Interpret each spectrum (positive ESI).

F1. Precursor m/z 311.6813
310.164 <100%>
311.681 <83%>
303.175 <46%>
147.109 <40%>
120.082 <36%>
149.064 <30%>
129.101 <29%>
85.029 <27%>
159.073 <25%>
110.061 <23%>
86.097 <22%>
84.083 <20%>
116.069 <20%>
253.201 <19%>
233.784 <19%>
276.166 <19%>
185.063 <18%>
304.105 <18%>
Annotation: Low-mass fragments fit 86.097 C5H12N+, 85.029 C4H5O2+. Possible markers: 86.097 (leucine or isoleucine immonium). Formula: undetermined. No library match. Elutes at 1.8 min.

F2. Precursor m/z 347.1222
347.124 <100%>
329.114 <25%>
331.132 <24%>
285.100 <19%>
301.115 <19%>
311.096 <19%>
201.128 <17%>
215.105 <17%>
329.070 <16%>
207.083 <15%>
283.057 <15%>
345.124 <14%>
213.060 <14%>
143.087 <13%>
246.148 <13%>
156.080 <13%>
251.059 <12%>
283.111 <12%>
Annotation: Best ion formula, uncertain: C17H19N2O6+. This scan alone may not settle the call. Elutes at 1.9 min.

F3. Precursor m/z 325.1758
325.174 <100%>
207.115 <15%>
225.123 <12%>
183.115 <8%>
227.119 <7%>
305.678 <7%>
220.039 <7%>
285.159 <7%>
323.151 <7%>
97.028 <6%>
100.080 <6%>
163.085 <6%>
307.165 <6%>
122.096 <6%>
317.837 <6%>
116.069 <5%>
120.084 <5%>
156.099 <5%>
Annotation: Best ion formula, uncertain: C16H25N2O5+. This spectrum alone may not be enough to confirm it. Elutes at 1.9 min.

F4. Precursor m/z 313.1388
236.092 <100%> = C12H14NO4+ loss of C2H7NO2
253.118 <90%> = C12H17N2O4+ loss of C2H4O2
278.103 <84%> = C14H16NO5+ loss of H2O + NH3
313.142 <54%> = C14H21N2O6+ (precursor)
149.058 <39%> = C9H9O2+
250.106 <38%> = C13H16NO4+ loss of CH5NO2
311.155 <32%>
235.104 <30%>
269.120 <29%>
114.068 <27%>
115.053 <27%> = C9H7+
164.106 <26%> = C10H14NO+
295.135 <26%>
221.086 <25%>
237.096 <24%>
267.133 <23%> = C13H19N2O4+ loss of CH2O2
260.090 <20%> = C14H14NO4+ loss of 2 H2O + NH3
125.052 <19%>
Annotation: Best ion formula, uncertain: C14H21N2O6+. Elutes at 1.9 min.

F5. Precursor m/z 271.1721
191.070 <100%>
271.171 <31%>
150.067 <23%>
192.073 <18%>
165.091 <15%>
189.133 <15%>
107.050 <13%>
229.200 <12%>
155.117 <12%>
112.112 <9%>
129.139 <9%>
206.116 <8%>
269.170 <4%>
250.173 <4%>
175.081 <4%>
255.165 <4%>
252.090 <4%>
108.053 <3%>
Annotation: Low-mass fragments fit 112.112 C7H14N+. Formula: undetermined. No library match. Elutes at 1.9 min.

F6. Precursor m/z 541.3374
541.337 <100%> = C30H45N4O5+ (precursor)
191.070 <36%> = C11H11O3+
129.141 <7%>
377.259 <7%> = C25H33N2O+
303.170 <6%> = C17H23N2O3+
507.505 <6%>
151.075 <5%> = C9H11O2+
163.077 <4%>
248.134 <4%>
192.074 <4%>
498.497 <3%>
360.225 <3%> = C20H30N3O3+
112.113 <3%>
348.235 <2%>
378.248 <2%>
539.315 <2%>
393.289 <2%> = C26H37N2O+
164.075 <2%>
Annotation: C30H45N4O5+; most likely C30H44N4O5 as [M+H]+. No structure assigned. This scan alone may not settle the call. Elutes at 1.9 min.

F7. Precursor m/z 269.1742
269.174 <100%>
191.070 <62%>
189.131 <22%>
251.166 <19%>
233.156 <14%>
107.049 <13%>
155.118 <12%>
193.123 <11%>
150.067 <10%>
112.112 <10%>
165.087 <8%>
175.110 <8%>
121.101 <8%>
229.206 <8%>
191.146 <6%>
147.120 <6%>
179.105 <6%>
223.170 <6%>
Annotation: C15H25O4+; most likely C15H24O4 as [M+H]+. No structure assigned. Elutes at 2.0 min.

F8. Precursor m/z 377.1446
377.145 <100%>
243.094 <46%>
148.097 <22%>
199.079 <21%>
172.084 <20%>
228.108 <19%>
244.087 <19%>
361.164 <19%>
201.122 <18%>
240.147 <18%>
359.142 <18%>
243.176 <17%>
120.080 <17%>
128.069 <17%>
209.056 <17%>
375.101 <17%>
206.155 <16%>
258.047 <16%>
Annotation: Best ion formula, uncertain: C17H21N4O6+. Elutes at 2.0 min.

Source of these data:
Organism or sample type: Mus musculus
MS platform: maXis
Study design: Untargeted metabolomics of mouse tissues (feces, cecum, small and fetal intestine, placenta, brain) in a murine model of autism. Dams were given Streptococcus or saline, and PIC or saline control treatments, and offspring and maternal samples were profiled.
Run details: material: feces
Title: CalTech murine model autism study
Accession: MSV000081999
